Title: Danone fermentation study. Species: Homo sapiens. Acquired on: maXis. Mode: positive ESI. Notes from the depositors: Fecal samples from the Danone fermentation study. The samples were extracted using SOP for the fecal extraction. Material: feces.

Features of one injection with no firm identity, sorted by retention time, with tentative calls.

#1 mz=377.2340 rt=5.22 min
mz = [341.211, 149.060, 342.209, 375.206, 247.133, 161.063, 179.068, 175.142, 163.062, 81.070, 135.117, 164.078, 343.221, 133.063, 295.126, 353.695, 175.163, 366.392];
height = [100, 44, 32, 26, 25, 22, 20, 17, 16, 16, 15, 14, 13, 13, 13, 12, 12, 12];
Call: Fragments with one fitting formula: 135.117 C10H15+, 81.070 C6H9+.

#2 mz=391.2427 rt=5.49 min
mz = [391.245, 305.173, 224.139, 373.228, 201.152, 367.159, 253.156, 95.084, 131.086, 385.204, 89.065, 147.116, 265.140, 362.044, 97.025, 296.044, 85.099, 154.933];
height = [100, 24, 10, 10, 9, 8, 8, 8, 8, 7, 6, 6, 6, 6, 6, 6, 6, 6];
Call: Fragments with one fitting formula: 131.086 C10H11+.

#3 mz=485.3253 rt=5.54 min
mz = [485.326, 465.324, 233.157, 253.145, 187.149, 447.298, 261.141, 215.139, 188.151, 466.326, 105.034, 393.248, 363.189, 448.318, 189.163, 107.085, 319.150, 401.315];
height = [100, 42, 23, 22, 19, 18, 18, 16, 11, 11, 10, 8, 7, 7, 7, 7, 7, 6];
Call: Composition C30H45O5+; not identified further. A better scan would help confirm this.
